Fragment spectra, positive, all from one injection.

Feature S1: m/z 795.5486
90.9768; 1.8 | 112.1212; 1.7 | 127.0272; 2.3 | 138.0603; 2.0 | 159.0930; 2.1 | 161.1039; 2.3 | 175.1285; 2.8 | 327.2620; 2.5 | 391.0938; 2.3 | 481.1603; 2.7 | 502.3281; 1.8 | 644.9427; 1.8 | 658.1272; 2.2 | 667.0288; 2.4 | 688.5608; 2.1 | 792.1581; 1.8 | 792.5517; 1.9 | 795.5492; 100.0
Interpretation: Best ion formula, uncertain: C39H80NaO14+. Another ion of the same compound would help confirm this. Observed at 5.7 min.

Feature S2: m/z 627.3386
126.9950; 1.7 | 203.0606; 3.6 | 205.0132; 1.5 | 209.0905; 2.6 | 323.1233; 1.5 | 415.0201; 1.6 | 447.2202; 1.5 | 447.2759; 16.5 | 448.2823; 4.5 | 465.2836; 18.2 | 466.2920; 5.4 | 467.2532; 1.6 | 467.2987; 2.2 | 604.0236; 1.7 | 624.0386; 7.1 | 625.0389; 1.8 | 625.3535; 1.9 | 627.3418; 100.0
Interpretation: C30H52NaO12+; most likely C30H52O12 as [M+Na]+. No structure assigned. A better scan would help confirm this. Confidence 0.78. Observed at 5.7 min.
Candidates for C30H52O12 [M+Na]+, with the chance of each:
  CCCCCC=CCC=CCCCCCCCC(=O)OCC1(OC2OC(CO)C(O)C(O)C2O)OC(CO)C(O)C1O (14%)
  CCCCCC=CCC=CCCCCCCCC(=O)OC1C(O)C(CO)OC1(CO)OC1OC(CO)C(O)C(O)C1O (7%)
  CCCCCC=CCC=CCCCCCCCC(=O)OCC1OC(OC2(CO)OC(CO)C(O)C2O)C(O)C(O)C1O (7%)
  CCCCCC=CCC=CCCCCCCCC(=O)C1(O)C(O)C(CO)OC(OC2(CO)OC(CO)C(O)C2O)C1O (3%)
  not listed (69%)
Fragment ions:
  447.2759 C24H40NaO6+
  465.2836 C24H42NaO7+
  467.2532 C21H39O11+
  627.3418 C30H52NaO12+ (precursor)

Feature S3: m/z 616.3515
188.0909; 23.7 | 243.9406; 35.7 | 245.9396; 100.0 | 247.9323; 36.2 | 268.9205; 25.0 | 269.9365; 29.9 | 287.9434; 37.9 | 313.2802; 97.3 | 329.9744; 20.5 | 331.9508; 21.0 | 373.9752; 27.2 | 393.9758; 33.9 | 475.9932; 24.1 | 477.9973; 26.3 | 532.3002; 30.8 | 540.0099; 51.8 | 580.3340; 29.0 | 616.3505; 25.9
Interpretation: Best ion formula, uncertain: C27H55NO12P+. A better scan would help confirm this. Observed at 5.7 min.

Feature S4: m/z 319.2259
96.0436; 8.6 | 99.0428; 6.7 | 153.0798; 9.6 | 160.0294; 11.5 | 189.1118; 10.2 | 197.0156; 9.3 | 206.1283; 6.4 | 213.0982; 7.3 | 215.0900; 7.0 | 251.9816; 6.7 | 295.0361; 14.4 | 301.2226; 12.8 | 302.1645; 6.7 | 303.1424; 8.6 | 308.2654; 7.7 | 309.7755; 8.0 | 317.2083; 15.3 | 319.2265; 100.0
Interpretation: Best ion formula, uncertain: C20H31O3+. A better scan would help confirm this. Observed at 5.8 min.

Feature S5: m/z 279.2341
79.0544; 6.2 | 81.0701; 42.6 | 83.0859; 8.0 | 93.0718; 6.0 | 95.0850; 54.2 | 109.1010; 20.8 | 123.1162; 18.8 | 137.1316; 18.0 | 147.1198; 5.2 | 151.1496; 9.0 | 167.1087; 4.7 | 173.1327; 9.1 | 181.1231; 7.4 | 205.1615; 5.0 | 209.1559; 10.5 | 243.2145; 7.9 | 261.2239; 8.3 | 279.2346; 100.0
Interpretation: Probably FA 18:3, C18H30O2, as [M+H]+. Confidence 0.81. Observed at 5.8 min.
Fragment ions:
  79.0544 C6H7+
  81.0701 C6H9+
  83.0859 C6H11+
  93.0718 C7H9+
  95.0850 C7H11+
  109.1010 C8H13+
  123.1162 C9H15+
  137.1316 C10H17+
  151.1496 C11H19+
  167.1087 C10H15O2+
  181.1231 C11H17O2+ loss of C7H14
  209.1559 C13H21O2+ loss of C5H10
  261.2239 C18H29O+ loss of H2O
  279.2346 C18H31O2+ (precursor)

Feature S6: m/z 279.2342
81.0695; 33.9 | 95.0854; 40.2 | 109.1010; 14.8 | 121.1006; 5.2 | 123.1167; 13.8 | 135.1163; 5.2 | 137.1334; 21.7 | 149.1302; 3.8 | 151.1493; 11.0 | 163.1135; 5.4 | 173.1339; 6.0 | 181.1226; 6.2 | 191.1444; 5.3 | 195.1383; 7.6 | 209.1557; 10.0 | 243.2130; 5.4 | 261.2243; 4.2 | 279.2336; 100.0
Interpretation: Probably FA 18:3, C18H30O2, as [M+H]+. Confidence 0.81. Observed at 5.8 min.
Fragment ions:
  81.0695 C6H9+
  95.0854 C7H11+
  109.1010 C8H13+
  121.1006 C9H13+
  123.1167 C9H15+
  135.1163 C10H15+
  137.1334 C10H17+
  151.1493 C11H19+
  163.1135 C11H15O+
  181.1226 C11H17O2+ loss of C7H14
  191.1444 C13H19O+ loss of C5H12O
  195.1383 C12H19O2+ loss of C6H12
  209.1557 C13H21O2+ loss of C5H10
  243.2130 C18H27+ loss of 2 H2O
  261.2243 C18H29O+ loss of H2O
  279.2336 C18H31O2+ (precursor)

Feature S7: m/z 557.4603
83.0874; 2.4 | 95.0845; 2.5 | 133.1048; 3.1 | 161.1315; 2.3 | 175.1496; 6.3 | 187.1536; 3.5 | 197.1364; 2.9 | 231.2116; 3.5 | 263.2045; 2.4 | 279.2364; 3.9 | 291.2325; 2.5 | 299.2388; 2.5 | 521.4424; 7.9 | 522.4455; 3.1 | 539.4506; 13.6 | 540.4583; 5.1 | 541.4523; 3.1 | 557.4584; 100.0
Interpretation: Best ion formula, uncertain: C36H61O4+. Another ion of the same compound would help confirm this. Confidence 0.62. Observed at 5.8 min.
Fragment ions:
  83.0874 C6H11+
  95.0845 C7H11+
  161.1315 C12H17+
  175.1496 C13H19+
  231.2116 C17H27+
  291.2325 C19H31O2+
  299.2388 C21H31O+
  539.4506 C36H59O3+ loss of H2O
  557.4584 C36H61O4+ (precursor)

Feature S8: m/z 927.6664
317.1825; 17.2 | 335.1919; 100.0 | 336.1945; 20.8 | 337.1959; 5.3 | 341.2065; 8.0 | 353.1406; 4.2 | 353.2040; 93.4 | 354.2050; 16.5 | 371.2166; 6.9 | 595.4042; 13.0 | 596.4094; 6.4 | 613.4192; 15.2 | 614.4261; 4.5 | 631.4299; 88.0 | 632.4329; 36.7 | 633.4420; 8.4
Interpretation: Best ion formula, uncertain: C54H91N2O10+. Another ion of the same compound would help confirm this. Confidence 0.71. Observed at 5.8 min.
Fragment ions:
  341.2065 C17H29N2O5+
  371.2166 C18H31N2O6+
  613.4192 C36H57N2O6+
  614.4261 C33H60NO9+
  631.4299 C36H59N2O7+

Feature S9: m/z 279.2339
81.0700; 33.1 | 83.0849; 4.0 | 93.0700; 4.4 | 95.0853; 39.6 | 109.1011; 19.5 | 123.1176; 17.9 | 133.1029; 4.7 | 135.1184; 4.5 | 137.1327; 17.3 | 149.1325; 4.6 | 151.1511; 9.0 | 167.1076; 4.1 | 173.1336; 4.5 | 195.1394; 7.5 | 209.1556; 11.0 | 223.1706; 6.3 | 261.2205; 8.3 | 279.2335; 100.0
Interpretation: Probably FA 18:3, C18H30O2, as [M+H]+. Confidence 0.82. Observed at 5.8 min.
Fragment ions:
  81.0700 C6H9+
  83.0849 C6H11+
  93.0700 C7H9+
  95.0853 C7H11+
  109.1011 C8H13+
  123.1176 C9H15+
  133.1029 C10H13+
  135.1184 C10H15+
  137.1327 C10H17+
  149.1325 C11H17+
  167.1076 C10H15O2+
  195.1394 C12H19O2+ loss of C6H12
  209.1556 C13H21O2+ loss of C5H10
  223.1706 C14H23O2+ loss of C4H8
  261.2205 C18H29O+ loss of H2O
  279.2335 C18H31O2+ (precursor)

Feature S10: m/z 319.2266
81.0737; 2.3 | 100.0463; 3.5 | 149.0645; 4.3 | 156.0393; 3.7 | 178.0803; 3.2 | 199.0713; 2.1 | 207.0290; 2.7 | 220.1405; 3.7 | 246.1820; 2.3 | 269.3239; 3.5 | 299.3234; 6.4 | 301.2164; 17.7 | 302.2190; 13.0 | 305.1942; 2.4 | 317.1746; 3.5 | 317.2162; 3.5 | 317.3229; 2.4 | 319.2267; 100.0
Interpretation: Best ion formula, uncertain: C18H32NaO3+. Another ion of the same compound would help confirm this. Observed at 5.8 min.

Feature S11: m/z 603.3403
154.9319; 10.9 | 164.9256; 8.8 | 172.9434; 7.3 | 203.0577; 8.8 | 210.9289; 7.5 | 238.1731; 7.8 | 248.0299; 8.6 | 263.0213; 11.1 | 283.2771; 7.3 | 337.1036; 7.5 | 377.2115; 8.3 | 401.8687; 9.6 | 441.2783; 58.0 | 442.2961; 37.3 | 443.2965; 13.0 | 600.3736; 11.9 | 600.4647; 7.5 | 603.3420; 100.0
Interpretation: Ion formula C28H52NaO12+; adduct and structure open. A better scan would help confirm this. Observed at 5.8 min.

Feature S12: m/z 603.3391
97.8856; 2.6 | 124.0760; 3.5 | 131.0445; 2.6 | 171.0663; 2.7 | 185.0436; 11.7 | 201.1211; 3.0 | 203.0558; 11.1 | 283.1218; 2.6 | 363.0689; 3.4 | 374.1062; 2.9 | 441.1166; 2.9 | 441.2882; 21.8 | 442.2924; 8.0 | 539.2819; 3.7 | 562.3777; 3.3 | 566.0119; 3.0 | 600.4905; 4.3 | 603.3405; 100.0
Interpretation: C28H52NaO12+; most likely C28H52O12 as [M+Na]+. No structure assigned. A better scan would help confirm this. Confidence 0.90. Observed at 5.8 min.
Fragment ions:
  171.0663 C8H11O4+
  203.0558 C8H11O6+
  441.2882 C24H41O7+
  603.3405 C28H52NaO12+ (precursor)

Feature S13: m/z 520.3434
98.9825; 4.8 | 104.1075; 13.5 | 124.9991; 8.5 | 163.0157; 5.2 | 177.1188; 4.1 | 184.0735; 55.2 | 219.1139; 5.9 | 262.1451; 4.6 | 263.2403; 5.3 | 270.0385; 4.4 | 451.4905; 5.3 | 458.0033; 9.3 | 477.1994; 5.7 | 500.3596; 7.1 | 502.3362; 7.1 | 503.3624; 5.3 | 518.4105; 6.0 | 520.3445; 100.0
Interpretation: A weak lead: LPC 18:2, C26H50NO7P, [M+H]+. Confidence 0.57. Observed at 5.9 min.
Fragment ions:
  98.9825 H4O4P+
  104.1075 C5H14NO+
  124.9991 C2H6O4P+
  163.0157 C5H8O4P+
  184.0735 C5H15NO4P+
  219.1139 C10H20O3P+
  262.1451 C15H20NO3+
  520.3445 C26H51NO7P+ (precursor)

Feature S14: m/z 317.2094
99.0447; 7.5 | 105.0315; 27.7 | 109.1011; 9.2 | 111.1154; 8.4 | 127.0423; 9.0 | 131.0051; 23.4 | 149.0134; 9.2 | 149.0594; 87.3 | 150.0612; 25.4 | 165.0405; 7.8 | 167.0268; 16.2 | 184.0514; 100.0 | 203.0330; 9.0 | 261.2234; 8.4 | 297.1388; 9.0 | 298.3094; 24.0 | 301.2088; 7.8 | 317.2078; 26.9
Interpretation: Best ion formula, uncertain: C20H29O3+. A better scan would help confirm this. Much of the strong signal is not assigned to this ion. Observed at 5.9 min.

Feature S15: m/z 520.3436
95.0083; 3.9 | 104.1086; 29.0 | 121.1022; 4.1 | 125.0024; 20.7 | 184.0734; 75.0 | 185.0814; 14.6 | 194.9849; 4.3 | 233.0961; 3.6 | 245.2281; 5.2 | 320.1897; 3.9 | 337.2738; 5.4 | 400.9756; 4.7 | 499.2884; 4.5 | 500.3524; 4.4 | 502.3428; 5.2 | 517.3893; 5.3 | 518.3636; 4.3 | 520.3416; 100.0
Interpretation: C26H51NO7P+; most likely C26H50NO7P as [M+H]+. No structure assigned. Confidence 0.75. Observed at 5.9 min.
Fragment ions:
  104.1086 C5H14NO+
  121.1022 C9H13+
  184.0734 C5H15NO4P+
  185.0814 C9H13O4+
  245.2281 C18H29+
  337.2738 C21H37O3+
  520.3416 C26H51NO7P+ (precursor)

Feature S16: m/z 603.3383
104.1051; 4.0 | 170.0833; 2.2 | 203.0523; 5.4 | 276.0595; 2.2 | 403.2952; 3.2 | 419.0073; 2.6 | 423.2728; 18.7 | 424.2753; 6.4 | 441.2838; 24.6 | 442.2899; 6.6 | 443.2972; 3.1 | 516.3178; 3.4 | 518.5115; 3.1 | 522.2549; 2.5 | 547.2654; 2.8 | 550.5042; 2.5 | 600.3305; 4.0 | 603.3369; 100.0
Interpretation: C28H52NaO12+; most likely C28H52O12 as [M+Na]+. No structure assigned. A better scan would help confirm this. Confidence 0.91. Observed at 5.9 min.
Fragment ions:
  203.0523 C6H12NaO6+
  423.2728 C22H40NaO6+
  603.3369 C28H52NaO12+ (precursor)

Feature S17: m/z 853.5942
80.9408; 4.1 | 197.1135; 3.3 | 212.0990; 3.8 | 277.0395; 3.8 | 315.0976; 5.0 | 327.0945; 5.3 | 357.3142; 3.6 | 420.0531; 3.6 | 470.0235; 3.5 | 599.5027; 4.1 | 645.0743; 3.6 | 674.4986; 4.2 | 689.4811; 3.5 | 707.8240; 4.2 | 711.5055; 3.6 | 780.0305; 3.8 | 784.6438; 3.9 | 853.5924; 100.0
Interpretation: Best ion formula, uncertain: C42H86NaO15+. Another ion of the same compound would help confirm this. Observed at 5.9 min.

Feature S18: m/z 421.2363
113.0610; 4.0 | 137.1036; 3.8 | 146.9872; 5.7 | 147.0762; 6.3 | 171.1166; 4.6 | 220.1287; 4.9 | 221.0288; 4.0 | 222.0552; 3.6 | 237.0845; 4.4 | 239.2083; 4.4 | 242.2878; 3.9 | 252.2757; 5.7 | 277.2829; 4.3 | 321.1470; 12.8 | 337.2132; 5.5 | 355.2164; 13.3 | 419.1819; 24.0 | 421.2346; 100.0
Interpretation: Ion formula C18H39NaO7P+; adduct and structure open. A better scan would help confirm this. Observed at 6.0 min.

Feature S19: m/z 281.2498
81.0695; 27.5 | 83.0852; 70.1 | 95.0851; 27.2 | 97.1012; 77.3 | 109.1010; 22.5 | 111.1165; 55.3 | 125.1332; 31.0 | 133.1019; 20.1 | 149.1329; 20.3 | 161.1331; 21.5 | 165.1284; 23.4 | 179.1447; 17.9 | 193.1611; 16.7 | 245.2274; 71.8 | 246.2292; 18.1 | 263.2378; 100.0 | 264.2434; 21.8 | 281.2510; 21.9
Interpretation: A weak lead: FA 18:2, C18H32O2, [M+H]+. Confidence 0.55. Observed at 6.0 min.
Fragment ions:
  81.0695 C6H9+
  83.0852 C6H11+
  95.0851 C7H11+
  97.1012 C7H13+
  109.1010 C8H13+
  111.1165 C8H15+
  125.1332 C9H17+
  133.1019 C10H13+
  149.1329 C11H17+
  165.1284 C11H17O+
  179.1447 C12H19O+
  193.1611 C13H21O+ loss of C5H12O
  245.2274 C18H29+ loss of 2 H2O
  263.2378 C18H31O+ loss of H2O
  281.2510 C18H33O2+ (precursor)

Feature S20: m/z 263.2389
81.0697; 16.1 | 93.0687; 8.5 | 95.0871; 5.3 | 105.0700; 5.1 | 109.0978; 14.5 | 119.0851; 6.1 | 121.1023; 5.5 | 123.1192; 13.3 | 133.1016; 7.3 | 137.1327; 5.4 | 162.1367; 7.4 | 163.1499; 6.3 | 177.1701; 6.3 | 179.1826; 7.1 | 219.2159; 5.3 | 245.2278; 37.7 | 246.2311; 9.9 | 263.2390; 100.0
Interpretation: C18H31O+; most likely C18H32O2 as [M+H-H2O]+. No structure assigned. Confidence 0.77. Observed at 6.0 min.
Fragment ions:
  81.0697 C6H9+
  93.0687 C7H9+
  95.0871 C7H11+
  105.0700 C8H9+
  119.0851 C9H11+
  121.1023 C9H13+
  133.1016 C10H13+
  137.1327 C10H17+
  163.1499 C12H19+
  245.2278 C18H29+ loss of H2O
  263.2390 C18H31O+ (precursor)

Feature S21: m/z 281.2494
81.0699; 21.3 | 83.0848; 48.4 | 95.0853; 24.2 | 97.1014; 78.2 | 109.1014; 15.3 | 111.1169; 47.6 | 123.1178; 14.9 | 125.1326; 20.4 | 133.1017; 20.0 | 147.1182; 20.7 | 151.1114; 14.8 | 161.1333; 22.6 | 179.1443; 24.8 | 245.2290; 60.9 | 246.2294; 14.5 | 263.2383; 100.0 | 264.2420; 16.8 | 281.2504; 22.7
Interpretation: A weak lead: FA 18:2, C18H32O2, [M+H]+. Confidence 0.55. Observed at 6.0 min.
Fragment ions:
  81.0699 C6H9+
  83.0848 C6H11+
  95.0853 C7H11+
  97.1014 C7H13+
  109.1014 C8H13+
  111.1169 C8H15+
  123.1178 C9H15+
  125.1326 C9H17+
  133.1017 C10H13+
  147.1182 C11H15+
  151.1114 C10H15O+
  179.1443 C12H19O+
  245.2290 C18H29+ loss of 2 H2O
  263.2383 C18H31O+ loss of H2O
  281.2504 C18H33O2+ (precursor)

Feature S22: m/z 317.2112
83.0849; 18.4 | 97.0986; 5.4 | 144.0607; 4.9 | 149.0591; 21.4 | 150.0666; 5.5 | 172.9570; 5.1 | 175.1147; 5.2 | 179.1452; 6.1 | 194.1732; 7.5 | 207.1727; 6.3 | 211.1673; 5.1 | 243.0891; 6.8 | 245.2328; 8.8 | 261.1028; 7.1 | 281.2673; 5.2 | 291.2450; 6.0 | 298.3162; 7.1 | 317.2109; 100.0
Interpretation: Best ion formula, uncertain: C20H29O3+. A better scan would help confirm this. Observed at 6.0 min.

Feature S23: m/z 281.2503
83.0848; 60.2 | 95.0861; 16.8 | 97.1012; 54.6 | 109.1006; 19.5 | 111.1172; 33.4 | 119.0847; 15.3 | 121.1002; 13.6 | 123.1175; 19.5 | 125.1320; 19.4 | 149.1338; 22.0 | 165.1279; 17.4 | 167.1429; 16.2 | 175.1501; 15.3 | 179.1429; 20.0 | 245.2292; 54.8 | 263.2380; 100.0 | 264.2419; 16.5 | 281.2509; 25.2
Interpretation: C18H33O2+; most likely C18H32O2 as [M+H]+. No structure assigned. Confidence 0.84. Observed at 6.0 min.
Fragment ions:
  83.0848 C6H11+
  95.0861 C7H11+
  97.1012 C7H13+
  109.1006 C8H13+
  111.1172 C8H15+
  119.0847 C9H11+
  121.1002 C9H13+
  123.1175 C9H15+
  125.1320 C9H17+
  149.1338 C11H17+
  165.1279 C11H17O+
  167.1429 C11H19O+
  179.1429 C12H19O+
  245.2292 C18H29+ loss of 2 H2O
  263.2380 C18H31O+ loss of H2O
  281.2509 C18H33O2+ (precursor)

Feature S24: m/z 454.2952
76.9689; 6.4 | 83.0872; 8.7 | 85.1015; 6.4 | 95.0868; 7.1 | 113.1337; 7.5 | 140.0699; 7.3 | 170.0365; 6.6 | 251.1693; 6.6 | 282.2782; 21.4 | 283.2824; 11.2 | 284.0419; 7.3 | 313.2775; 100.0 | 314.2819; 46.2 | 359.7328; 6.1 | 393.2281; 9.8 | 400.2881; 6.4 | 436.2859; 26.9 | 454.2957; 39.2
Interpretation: A weak lead: LPE 16:0, C21H44NO7P, [M+H]+. Confidence 0.64. Observed at 6.0 min.
Fragment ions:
  83.0872 C6H11+
  85.1015 C6H13+
  95.0868 C7H11+
  113.1337 C8H17+
  140.0699 C7H10NO2+
  282.2782 C18H36NO+
  313.2775 C19H37O3+
  436.2859 C21H43NO6P+ loss of H2O
  454.2957 C21H45NO7P+ (precursor)

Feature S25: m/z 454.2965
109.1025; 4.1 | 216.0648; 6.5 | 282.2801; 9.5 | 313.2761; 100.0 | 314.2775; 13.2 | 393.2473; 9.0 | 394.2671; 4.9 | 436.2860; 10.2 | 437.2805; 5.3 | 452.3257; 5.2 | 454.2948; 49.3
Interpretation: A weak lead: LPE 16:0, C21H44NO7P, [M+H]+. Confidence 0.58. Observed at 6.0 min.
Fragment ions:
  109.1025 C8H13+
  282.2801 C18H36NO+
  313.2761 C19H37O3+
  436.2860 C21H43NO6P+ loss of H2O
  454.2948 C21H45NO7P+ (precursor)

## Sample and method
Source: Homo sapiens
Mass spectrometer: impact
Preparation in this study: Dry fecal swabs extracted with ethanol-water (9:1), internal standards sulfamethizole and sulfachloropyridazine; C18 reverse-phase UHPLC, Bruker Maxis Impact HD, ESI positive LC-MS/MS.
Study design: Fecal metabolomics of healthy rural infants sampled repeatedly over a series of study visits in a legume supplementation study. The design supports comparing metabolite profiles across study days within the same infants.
Sample metadata: material: feces; time: day 24; extract: ethanol-water (9:1); method: C18 reverse phase, ESI positive, Maxis Impact HD; clinical group: healthy
Dataset: Malawi Legume Study
MassIVE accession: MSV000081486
